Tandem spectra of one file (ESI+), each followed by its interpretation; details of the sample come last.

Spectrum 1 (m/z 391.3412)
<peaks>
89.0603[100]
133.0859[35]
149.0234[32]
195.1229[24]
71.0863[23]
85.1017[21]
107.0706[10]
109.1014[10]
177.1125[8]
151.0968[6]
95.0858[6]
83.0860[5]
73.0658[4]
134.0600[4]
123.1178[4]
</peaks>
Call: Tentatively 2-[2-[2-(2-tetradecoxyethoxy)ethoxy]ethoxy]ethanol, CCCCCCCCCCCCCCOCCOCCOCCOCCO or a related isomer (C22H46O5, [M+H]+). Likely class: Organooxygen compounds. Observed at 862 s.
Possible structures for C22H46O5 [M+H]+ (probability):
- 2-[2-[2-(2-tetradecoxyethoxy)ethoxy]ethoxy]ethanol, CCCCCCCCCCCCCCOCCOCCOCCOCCO 0.69
- something else 0.31
Peak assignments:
- 71.0863 C5H11+
- 73.0658 C4H9O+
- 83.0860 C6H11+
- 85.1017 C6H13+
- 95.0858 C7H11+
- 107.0706 C4H11O3+
- 109.1014 C8H13+
- 123.1178 C9H15+
- 151.0968 C6H15O4+
- 195.1229 C8H19O5+

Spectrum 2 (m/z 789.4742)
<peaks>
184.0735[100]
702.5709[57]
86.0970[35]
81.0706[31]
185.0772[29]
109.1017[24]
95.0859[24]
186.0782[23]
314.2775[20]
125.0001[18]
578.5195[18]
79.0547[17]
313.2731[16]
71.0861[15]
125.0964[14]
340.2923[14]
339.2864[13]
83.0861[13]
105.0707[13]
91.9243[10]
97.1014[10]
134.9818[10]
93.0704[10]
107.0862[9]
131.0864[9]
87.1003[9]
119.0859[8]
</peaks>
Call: Fragments with one fitting formula: 131.0864 C10H11+, 125.0964 C8H13O+, 119.0859 C9H11+, 109.1017 C8H13+, 107.0862 C8H11+, 97.1014 C7H13+, 95.0859 C7H11+, 93.0704 C7H9+, 86.0970 C5H12N+, 83.0861 C6H11+, 81.0706 C6H9+, 79.0547 C6H7+, 71.0861 C5H11+. No formula scored well. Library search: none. Observed at 856 s.

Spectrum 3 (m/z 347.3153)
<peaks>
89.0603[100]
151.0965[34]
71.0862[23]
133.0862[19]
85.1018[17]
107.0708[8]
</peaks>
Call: [M+H]+ of C20H42O4; probably 2-[2-(2-tetradecoxyethoxy)ethoxy]ethanol, CCCCCCCCCCCCCCOCCOCCOCCO or a near isomer. Likely class: Organooxygen compounds. Observed at 863 s.
Possible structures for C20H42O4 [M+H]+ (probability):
- 2-[2-(2-tetradecoxyethoxy)ethoxy]ethanol, CCCCCCCCCCCCCCOCCOCCOCCO 0.72
- something else 0.28
Peak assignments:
- 71.0862 C5H11+
- 85.1018 C6H13+
- 107.0708 C4H11O3+
- 151.0965 C6H15O4+

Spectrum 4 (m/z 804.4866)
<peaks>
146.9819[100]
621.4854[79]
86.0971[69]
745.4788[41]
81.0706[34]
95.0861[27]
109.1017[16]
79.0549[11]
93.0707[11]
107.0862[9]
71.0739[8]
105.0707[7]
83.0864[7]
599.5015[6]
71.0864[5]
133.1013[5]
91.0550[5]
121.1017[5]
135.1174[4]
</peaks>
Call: Fragments with one fitting formula: 109.1017 C8H13+, 107.0862 C8H11+, 95.0861 C7H11+, 86.0971 C5H12N+, 81.0706 C6H9+, 79.0549 C6H7+. Possible markers: 86.0971 (leucine or isoleucine immonium). No formula scored well. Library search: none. Observed at 856 s.

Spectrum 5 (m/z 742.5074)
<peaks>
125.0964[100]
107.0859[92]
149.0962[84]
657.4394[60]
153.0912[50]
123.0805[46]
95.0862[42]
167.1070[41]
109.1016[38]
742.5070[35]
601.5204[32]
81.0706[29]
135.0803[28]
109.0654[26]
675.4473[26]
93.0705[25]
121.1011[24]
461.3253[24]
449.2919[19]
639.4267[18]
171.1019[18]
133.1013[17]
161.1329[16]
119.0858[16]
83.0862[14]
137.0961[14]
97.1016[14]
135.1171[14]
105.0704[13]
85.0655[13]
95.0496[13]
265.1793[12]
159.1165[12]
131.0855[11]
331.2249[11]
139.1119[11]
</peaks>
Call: [M+NH4]+ of C40H68O11; best candidate, uncertain: Nigericin, COC1CC(CC2CCC(C)C(C(C)C(=O)O)O2)OC2(OC(C)(C3CCC(C)(C4OC(C5OC(O)(CO)C(C)CC5C)CC4C)O3)CC2C)C1C. Observed at 866 s.
Possible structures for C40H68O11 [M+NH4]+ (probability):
- Nigericin, COC1CC(CC2CCC(C)C(C(C)C(=O)O)O2)OC2(OC(C)(C3CCC(C)(C4OC(C5OC(O)(CO)C(C)CC5C)CC4C)O3)CC2C)C1C 0.52
- Abierixin, COC1CC(CC(O)CCC(C)C=C(C)C(=O)O)OC2(OC(C)(C3CCC(C)(C4OC(C5OC(O)(CO)C(C)CC5C)CC4C)O3)CC2C)C1C 0.12
- CC1CC(C)C(O)(CO)OC1C1CC(C)C(C2(C)CCC(C3(C)CC(C)C4(OC(CC5CCC(C)C(C(C)C(=O)O)O5)CC(CO)C4C)O3)O2)O1 0.04
- something else 0.32
Peak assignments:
- 81.0706 C6H9+
- 83.0862 C6H11+
- 85.0655 C5H9O+
- 93.0705 C7H9+
- 95.0496 C6H7O+
- 95.0862 C7H11+
- 97.1016 C7H13+
- 105.0704 C8H9+
- 107.0859 C8H11+
- 109.0654 C7H9O+
- 109.1016 C8H13+
- 119.0858 C9H11+
- 121.1011 C9H13+
- 123.0805 C8H11O+
- 125.0964 C8H13O+
- 131.0855 C10H11+
- 133.1013 C10H13+
- 135.0803 C9H11O+
- 135.1171 C10H15+
- 137.0961 C9H13O+
- 139.1119 C9H15O+
- 149.0962 C10H13O+
- 153.0912 C9H13O2+
- 159.1165 C12H15+
- 161.1329 C12H17+
- 167.1070 C10H15O2+
- 171.1019 C9H15O3+
- 449.2919 C26H41O6+
- 601.5204 C39H69O4+
- 639.4267 C39H59O7+
- 657.4394 C39H61O8+ loss of CH11NO3
- 675.4473 C39H63O9+ loss of CH9NO2
- 742.5070 precursor

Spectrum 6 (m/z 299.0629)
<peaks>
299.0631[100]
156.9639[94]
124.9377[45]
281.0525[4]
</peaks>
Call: Likely inorganic or metal-containing ion. Observed at 851 s.

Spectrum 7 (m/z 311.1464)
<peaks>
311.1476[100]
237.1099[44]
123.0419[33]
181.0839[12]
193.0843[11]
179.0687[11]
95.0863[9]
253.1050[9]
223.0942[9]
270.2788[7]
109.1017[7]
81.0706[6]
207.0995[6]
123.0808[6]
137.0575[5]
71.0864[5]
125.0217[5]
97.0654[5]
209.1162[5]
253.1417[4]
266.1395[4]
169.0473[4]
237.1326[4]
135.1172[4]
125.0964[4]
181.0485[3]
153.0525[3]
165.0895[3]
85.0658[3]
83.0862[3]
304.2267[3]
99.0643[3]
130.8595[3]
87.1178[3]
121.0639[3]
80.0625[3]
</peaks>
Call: Likely formula C14H24O6 ([M+Na]+, ion C14H24NaO6+). Observed at 871 s.
Peak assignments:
- 71.0864 C5H11+
- 81.0706 C6H9+
- 83.0862 C6H11+
- 85.0658 C5H9O+
- 87.1178 C6H15+
- 95.0863 C7H11+
- 97.0654 C6H9O+
- 109.1017 C8H13+
- 123.0419 C5H8NaO2+
- 123.0808 C8H11O+
- 125.0217 C4H6NaO3+
- 125.0964 C8H13O+
- 135.1172 C10H15+
- 137.0575 C6H10NaO2+
- 153.0525 C6H10NaO3+
- 165.0895 C8H14NaO2+
- 169.0473 C6H10NaO4+
- 179.0687 C8H12NaO3+
- 181.0485 C7H10NaO4+
- 181.0839 C8H14NaO3+
- 193.0843 C9H14NaO3+
- 207.0995 C10H16NaO3+
- 209.1162 C10H18NaO3+
- 223.0942 C10H16NaO4+ loss of C4H8O2
- 237.1099 C11H18NaO4+ loss of C3H6O2
- 253.1050 C11H18NaO5+ loss of C3H6O
- 253.1417 C12H22NaO4+ loss of C2H2O2
- 311.1476 precursor

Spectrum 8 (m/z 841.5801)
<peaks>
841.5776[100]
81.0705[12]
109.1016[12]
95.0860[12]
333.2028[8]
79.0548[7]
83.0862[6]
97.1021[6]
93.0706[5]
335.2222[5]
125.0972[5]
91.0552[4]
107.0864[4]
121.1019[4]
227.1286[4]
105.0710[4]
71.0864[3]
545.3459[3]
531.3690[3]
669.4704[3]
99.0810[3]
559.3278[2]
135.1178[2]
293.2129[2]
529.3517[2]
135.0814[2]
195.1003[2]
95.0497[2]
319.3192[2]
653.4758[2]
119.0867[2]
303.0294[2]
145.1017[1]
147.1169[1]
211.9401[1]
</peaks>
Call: Tentative composition C48H82NaO10+. Observed at 876 s.
Peak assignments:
- 71.0864 C5H11+
- 79.0548 C6H7+
- 81.0705 C6H9+
- 83.0862 C6H11+
- 91.0552 C7H7+
- 93.0706 C7H9+
- 95.0497 C6H7O+
- 95.0860 C7H11+
- 97.1021 C7H13+
- 99.0810 C6H11O+
- 105.0710 C8H9+
- 107.0864 C8H11+
- 109.1016 C8H13+
- 119.0867 C9H11+
- 121.1019 C9H13+
- 125.0972 C8H13O+
- 135.0814 C9H11O+
- 135.1178 C10H15+
- 145.1017 C11H13+
- 147.1169 C11H15+
- 195.1003 C9H16NaO3+
- 227.1286 C12H19O4+
- 335.2222 C20H31O4+
- 529.3517 C30H50NaO6+
- 531.3690 C32H51O6+
- 545.3459 C30H50NaO7+
- 559.3278 C32H47O8+
- 653.4758 C39H66NaO6+
- 669.4704 C39H66NaO7+
- 841.5776 precursor

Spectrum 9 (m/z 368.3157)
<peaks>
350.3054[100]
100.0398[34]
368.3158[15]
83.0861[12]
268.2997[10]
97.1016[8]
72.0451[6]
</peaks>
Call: [M+H]+ of C22H41NO3; probably 4-[[(Z)-octadec-9-enyl]amino]-4-oxobutanoic acid, CCCCCCCCC=CCCCCCCCCNC(=O)CCC(=O)O or a near isomer. Observed at 860 s.
Possible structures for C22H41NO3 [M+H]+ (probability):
- 4-[[(Z)-octadec-9-enyl]amino]-4-oxobutanoic acid, CCCCCCCCC=CCCCCCCCCNC(=O)CCC(=O)O 0.72
- something else 0.28
Peak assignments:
- 72.0451 C3H6NO+
- 83.0861 C6H11+
- 97.1016 C7H13+
- 100.0398 C4H6NO2+
- 268.2997 C18H38N+
- 350.3054 C22H40NO2+ loss of H2O
- 368.3158 precursor

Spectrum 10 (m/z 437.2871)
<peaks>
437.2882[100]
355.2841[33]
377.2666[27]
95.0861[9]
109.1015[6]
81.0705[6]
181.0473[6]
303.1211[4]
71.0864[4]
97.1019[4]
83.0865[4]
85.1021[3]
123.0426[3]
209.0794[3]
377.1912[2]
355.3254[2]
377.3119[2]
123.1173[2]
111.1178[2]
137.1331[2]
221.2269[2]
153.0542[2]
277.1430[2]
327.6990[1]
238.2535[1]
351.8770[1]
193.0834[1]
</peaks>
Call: Tentative composition C23H42NaO6+. Observed at 882 s.
Peak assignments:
- 71.0864 C5H11+
- 81.0705 C6H9+
- 83.0865 C6H11+
- 85.1021 C6H13+
- 95.0861 C7H11+
- 97.1019 C7H13+
- 109.1015 C8H13+
- 111.1178 C8H15+
- 123.0426 C5H8NaO2+
- 123.1173 C9H15+
- 137.1331 C10H17+
- 153.0542 C8H9O3+
- 181.0473 C7H10NaO4+
- 193.0834 C9H14NaO3+
- 209.0794 C9H14NaO4+
- 221.2269 C16H29+
- 355.2841 C21H39O4+ loss of C2H3NaO2
- 377.2666 C21H38NaO4+ loss of C2H4O2
- 437.2882 precursor

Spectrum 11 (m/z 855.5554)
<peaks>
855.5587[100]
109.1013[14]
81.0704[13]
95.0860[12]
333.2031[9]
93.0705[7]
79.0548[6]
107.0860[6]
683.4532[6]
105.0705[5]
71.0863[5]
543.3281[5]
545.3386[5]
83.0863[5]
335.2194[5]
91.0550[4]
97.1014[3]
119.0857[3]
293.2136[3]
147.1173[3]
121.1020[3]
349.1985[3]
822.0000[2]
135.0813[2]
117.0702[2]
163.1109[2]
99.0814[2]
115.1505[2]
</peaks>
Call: Fragments with one fitting formula: 147.1173 C11H15+, 135.0813 C9H11O+, 121.1020 C9H13+, 119.0857 C9H11+, 117.0702 C9H9+, 109.1013 C8H13+, 107.0860 C8H11+, 105.0705 C8H9+, 97.1014 C7H13+, 95.0860 C7H11+, 93.0705 C7H9+, 83.0863 C6H11+, 81.0704 C6H9+, 79.0548 C6H7+. No formula scored well. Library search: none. Observed at 862 s.

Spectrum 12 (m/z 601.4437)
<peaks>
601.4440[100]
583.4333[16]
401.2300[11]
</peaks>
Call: Tentative composition C35H62NaO6+. This scan alone may not settle the call. Observed at 853 s.
Possible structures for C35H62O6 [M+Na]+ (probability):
- Neoannonin, CCCCCCCCCCC(O)C1CCC(C2CCC(C(O)CCCCCCCCCCC3=CC(C)OC3=O)O2)O1 0.09
- rollidecin C, CCCCCCCCCCCCC(O)C1CCC(C2CCC(CCCCCCCC(O)CC3=CC(C)OC3=O)O2)O1 0.03
- something else 0.88
Peak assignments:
- 401.2300 C22H34NaO5+
- 583.4333 C35H60NaO5+ loss of H2O
- 601.4440 precursor

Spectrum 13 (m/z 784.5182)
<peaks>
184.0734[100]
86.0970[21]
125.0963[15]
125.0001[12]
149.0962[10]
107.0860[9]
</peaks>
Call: Fragments with one fitting formula: 149.0962 C10H13O+, 125.0963 C8H13O+, 107.0860 C8H11+, 86.0970 C5H12N+. No formula scored well. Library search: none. Observed at 858 s.

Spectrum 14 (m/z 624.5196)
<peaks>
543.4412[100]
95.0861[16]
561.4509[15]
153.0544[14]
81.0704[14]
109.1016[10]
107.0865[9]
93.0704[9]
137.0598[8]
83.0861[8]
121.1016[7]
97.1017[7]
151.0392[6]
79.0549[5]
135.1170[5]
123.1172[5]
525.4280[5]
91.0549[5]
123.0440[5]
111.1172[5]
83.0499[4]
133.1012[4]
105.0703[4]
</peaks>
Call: Tentatively CCCCCC(=O)CCCCCCC(O)C1CCC(C(O)CCCCCCCCCCCCCCC2=CC(C)OC2=O)O1 or a related isomer (C37H66O6, [M+NH4]+). Likely class: Fatty Acyls. Observed at 870 s.
Peak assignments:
- 79.0549 C6H7+
- 81.0704 C6H9+
- 83.0499 C5H7O+
- 83.0861 C6H11+
- 91.0549 C7H7+
- 93.0704 C7H9+
- 95.0861 C7H11+
- 97.1017 C7H13+
- 105.0703 C8H9+
- 107.0865 C8H11+
- 109.1016 C8H13+
- 111.1172 C8H15+
- 121.1016 C9H13+
- 123.0440 C7H7O2+
- 123.1172 C9H15+
- 133.1012 C10H13+
- 135.1170 C10H15+
- 137.0598 C8H9O2+
- 151.0392 C8H7O3+
- 153.0544 C8H9O3+
- 543.4412 C35H59O4+ loss of C2H11NO2
- 561.4509 C35H61O5+ loss of C2H9NO

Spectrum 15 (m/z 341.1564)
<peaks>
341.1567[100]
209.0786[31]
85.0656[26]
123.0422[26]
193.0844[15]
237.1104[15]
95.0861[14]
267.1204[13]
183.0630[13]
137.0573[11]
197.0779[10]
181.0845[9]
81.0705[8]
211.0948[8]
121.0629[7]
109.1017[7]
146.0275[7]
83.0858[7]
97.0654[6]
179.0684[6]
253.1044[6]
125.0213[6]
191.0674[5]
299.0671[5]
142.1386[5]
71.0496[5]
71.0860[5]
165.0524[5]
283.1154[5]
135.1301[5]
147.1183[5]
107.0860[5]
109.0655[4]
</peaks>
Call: Likely formula C15H26O7 ([M+Na]+, ion C15H26NaO7+). This scan alone may not settle the call. Observed at 873 s.
Peak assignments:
- 71.0496 C4H7O+
- 71.0860 C5H11+
- 81.0705 C6H9+
- 83.0858 C6H11+
- 85.0656 C5H9O+
- 95.0861 C7H11+
- 97.0654 C6H9O+
- 107.0860 C8H11+
- 109.0655 C7H9O+
- 109.1017 C8H13+
- 121.0629 C6H10NaO+
- 123.0422 C5H8NaO2+
- 125.0213 C4H6NaO3+
- 137.0573 C6H10NaO2+
- 165.0524 C7H10NaO3+
- 179.0684 C8H12NaO3+
- 181.0845 C8H14NaO3+
- 183.0630 C7H12NaO4+
- 191.0674 C9H12NaO3+
- 193.0844 C9H14NaO3+
- 209.0786 C9H14NaO4+
- 211.0948 C9H16NaO4+
- 237.1104 C11H18NaO4+
- 253.1044 C11H18NaO5+ loss of C4H8O2
- 267.1204 C12H20NaO5+ loss of C3H6O2
- 283.1154 C12H20NaO6+ loss of C3H6O
- 341.1567 precursor

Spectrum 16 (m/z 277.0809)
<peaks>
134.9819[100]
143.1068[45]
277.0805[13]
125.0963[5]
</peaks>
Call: Likely formula C9H19O6P ([M+Na]+, ion C9H19NaO6P+). Observed at 859 s.
Peak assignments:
- 125.0963 C8H13O+
- 134.9819 CH5NaO4P+
- 143.1068 C8H15O2+
- 277.0805 precursor

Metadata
Organism or sample type: Streptomyces clavuligerus
Acquired on: Q Exactive
Study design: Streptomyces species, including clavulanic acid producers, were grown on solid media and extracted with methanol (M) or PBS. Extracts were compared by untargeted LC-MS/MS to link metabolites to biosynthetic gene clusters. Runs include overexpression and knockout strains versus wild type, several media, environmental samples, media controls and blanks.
This injection: genotype: nocE overexpression; extract: methanol
Project: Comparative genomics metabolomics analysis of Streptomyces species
